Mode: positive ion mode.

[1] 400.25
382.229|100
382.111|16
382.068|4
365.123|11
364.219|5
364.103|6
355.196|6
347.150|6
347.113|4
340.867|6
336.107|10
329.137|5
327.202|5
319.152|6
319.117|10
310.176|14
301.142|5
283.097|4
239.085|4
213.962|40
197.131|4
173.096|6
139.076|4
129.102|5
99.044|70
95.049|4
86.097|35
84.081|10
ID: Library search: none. No formula scored well. Low-mass fragments fit 129.102 C6H13N2O+, 99.044 C5H7O2+, 86.097 C5H12N+, 84.081 C5H10N+. Often a marker: 86.097 (leucine or isoleucine immonium); isomers are possible. Eluted at 220 s.

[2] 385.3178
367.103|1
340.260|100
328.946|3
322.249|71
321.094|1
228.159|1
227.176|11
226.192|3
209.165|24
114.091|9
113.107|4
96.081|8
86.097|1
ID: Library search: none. No formula scored well. Low-mass fragments fit 114.091 C6H12NO+, 96.081 C6H10N+. Eluted at 220 s.

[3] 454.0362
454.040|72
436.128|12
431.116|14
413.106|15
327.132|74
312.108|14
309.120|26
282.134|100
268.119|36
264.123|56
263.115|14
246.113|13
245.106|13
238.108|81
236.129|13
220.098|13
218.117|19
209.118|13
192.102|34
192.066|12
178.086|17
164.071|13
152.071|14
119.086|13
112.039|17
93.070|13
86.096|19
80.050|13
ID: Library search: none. No formula scored well. Low-mass fragments fit 152.071 C8H10NO2+, 119.086 C9H11+, 112.039 C5H6NO2+, 93.070 C7H9+, 86.096 C5H12N+, 80.050 C5H6N+. Often a marker: 86.096 (leucine or isoleucine immonium); isomers are possible. Eluted at 221 s.

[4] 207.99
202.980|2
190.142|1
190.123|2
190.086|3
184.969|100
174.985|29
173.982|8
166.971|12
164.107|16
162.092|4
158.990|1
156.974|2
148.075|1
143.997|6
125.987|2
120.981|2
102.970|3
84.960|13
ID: Likely inorganic or metal-containing ion. Eluted at 223 s.

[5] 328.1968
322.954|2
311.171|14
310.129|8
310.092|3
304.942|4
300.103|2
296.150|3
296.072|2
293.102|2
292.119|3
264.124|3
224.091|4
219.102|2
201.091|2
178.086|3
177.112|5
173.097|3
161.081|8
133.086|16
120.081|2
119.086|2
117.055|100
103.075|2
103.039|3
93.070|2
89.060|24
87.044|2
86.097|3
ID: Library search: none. No formula scored well. Low-mass fragments fit 133.086 C6H13O3+, 117.055 C5H9O3+, 89.060 C4H9O2+. Often a marker: 133.086 (polyethylene glycol unit), 89.060 (polyethylene glycol unit); isomers are possible. Eluted at 223 s.

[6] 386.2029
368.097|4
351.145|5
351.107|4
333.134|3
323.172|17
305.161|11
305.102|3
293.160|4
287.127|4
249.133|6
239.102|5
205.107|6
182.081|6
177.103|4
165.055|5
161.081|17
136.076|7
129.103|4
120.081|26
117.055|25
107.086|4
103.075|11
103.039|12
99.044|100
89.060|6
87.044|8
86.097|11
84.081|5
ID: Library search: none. No formula scored well. Low-mass fragments fit 161.081 C7H13O4+, 136.076 C8H10NO+, 120.081 C8H10N+, 117.055 C5H9O3+, 103.075 C5H11O2+, 103.039 C4H7O3+, 99.044 C5H7O2+, 89.060 C4H9O2+, 87.044 C4H7O2+, 86.097 C5H12N+, 84.081 C5H10N+. Often a marker: 120.081 (phenylalanine immonium); isomers are possible. Eluted at 225 s.

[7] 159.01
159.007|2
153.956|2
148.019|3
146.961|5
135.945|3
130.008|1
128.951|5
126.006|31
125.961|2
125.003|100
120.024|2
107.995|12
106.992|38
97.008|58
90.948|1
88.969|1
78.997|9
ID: Probably not a sample metabolite as such: calcium adduct ion, CaC6H5N3+. Eluted at 226 s.

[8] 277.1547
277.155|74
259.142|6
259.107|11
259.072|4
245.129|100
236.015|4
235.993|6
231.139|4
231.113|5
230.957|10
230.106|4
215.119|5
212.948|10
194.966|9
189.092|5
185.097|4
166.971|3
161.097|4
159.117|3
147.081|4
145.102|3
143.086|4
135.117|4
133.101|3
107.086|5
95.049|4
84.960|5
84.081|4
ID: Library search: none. No formula scored well. Eluted at 226 s.

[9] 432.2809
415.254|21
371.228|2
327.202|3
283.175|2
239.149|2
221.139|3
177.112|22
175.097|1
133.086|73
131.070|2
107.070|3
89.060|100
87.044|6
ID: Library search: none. No formula scored well. Low-mass fragments fit 133.086 C6H13O3+, 89.060 C4H9O2+, 87.044 C4H7O2+. Often a marker: 133.086 (polyethylene glycol unit), 89.060 (polyethylene glycol unit); isomers are possible. Eluted at 228 s.

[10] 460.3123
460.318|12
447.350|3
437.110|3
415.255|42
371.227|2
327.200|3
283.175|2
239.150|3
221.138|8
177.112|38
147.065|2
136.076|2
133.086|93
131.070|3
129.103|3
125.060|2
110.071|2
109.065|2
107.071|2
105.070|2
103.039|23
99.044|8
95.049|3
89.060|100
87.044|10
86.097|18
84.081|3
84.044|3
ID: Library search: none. No formula scored well. Low-mass fragments fit 133.086 C6H13O3+, 103.039 C4H7O3+, 99.044 C5H7O2+, 89.060 C4H9O2+, 87.044 C4H7O2+, 86.097 C5H12N+. Often a marker: 133.086 (polyethylene glycol unit), 89.060 (polyethylene glycol unit), 86.097 (leucine or isoleucine immonium); isomers are possible. Eluted at 229 s.

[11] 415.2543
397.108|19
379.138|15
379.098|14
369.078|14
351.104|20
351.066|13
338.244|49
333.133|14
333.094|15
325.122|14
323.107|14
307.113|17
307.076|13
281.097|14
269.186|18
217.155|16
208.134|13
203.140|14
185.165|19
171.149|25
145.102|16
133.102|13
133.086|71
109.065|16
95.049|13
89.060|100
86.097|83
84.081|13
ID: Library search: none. No formula scored well. Low-mass fragments fit 171.149 C9H19N2O+, 145.102 C11H13+, 133.102 C10H13+, 133.086 C6H13O3+, 109.065 C7H9O+, 95.049 C6H7O+, 89.060 C4H9O2+, 86.097 C5H12N+, 84.081 C5H10N+. Often a marker: 133.086 (polyethylene glycol unit), 89.060 (polyethylene glycol unit), 86.097 (leucine or isoleucine immonium); isomers are possible. Eluted at 229 s.

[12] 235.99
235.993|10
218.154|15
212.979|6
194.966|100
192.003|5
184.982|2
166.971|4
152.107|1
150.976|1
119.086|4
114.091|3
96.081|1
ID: Likely inorganic or metal-containing ion. Eluted at 230 s.

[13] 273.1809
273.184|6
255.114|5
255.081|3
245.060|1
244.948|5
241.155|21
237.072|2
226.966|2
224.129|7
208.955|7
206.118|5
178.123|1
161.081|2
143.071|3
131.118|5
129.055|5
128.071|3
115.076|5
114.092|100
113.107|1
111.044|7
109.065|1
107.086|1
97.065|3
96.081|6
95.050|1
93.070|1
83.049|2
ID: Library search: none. No formula scored well. Low-mass fragments fit 114.092 C6H12NO+, 111.044 C6H7O2+, 96.081 C6H10N+. Eluted at 231 s.

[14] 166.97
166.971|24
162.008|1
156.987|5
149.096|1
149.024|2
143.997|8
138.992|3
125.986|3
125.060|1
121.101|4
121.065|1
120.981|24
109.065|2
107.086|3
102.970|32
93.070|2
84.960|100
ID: Likely inorganic or metal-containing ion. Eluted at 232 s.

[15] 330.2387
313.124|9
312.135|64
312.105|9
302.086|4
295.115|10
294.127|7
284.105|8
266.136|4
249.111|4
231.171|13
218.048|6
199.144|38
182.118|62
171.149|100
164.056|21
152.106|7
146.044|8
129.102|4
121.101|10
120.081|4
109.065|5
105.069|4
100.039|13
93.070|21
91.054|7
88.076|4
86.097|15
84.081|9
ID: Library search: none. No formula scored well. Low-mass fragments fit 171.149 C9H19N2O+, 109.065 C7H9O+, 100.039 C4H6NO2+, 93.070 C7H9+, 91.054 C7H7+, 86.097 C5H12N+, 84.081 C5H10N+. Often a marker: 86.097 (leucine or isoleucine immonium); isomers are possible. Eluted at 232 s.

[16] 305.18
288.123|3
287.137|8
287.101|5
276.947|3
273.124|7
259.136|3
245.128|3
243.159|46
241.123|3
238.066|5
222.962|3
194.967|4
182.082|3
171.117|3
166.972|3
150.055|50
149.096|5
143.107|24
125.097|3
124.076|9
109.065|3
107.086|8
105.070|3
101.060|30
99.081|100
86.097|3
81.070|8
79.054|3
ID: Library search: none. No formula scored well. Low-mass fragments fit 143.107 C8H15O2+, 107.086 C8H11+, 101.060 C5H9O2+, 99.081 C6H11O+, 81.070 C6H9+. Eluted at 233 s.

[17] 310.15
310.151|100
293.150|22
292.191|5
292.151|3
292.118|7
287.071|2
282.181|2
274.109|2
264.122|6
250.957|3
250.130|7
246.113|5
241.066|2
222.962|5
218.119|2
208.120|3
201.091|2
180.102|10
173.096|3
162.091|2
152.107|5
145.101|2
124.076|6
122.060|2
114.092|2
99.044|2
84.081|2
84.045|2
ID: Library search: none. No formula scored well. Low-mass fragments fit 114.092 C6H12NO+, 99.044 C5H7O2+, 84.081 C5H10N+, 84.045 C4H6NO+. Eluted at 237 s.

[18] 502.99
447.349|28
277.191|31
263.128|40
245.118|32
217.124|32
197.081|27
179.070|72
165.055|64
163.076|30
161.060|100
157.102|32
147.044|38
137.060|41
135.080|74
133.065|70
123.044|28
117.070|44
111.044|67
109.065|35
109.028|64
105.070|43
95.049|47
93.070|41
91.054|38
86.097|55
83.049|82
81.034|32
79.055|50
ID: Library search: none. No formula scored well. Low-mass fragments fit 157.102 C12H13+, 137.060 C8H9O2+, 135.080 C9H11O+, 123.044 C7H7O2+, 117.070 C9H9+, 111.044 C6H7O2+, 109.065 C7H9O+, 109.028 C6H5O2+, 105.070 C8H9+, 95.049 C6H7O+, 93.070 C7H9+, 91.054 C7H7+, 86.097 C5H12N+, 83.049 C5H7O+, 81.034 C5H5O+, 79.055 C6H7+. Often a marker: 91.054 (benzyl or tropylium), 86.097 (leucine or isoleucine immonium); isomers are possible. Eluted at 238 s.

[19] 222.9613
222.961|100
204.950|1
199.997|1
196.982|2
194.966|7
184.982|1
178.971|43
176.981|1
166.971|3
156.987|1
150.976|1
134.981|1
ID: Likely inorganic or metal-containing ion. Eluted at 239 s.

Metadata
Source given for the study: Pseudonitzschia
Acquired on: Q-Exactive
Setting: coastal seawater site
Material: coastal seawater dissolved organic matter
Extract: unfiltered
Study: Pseudonitzschia Metabolomes
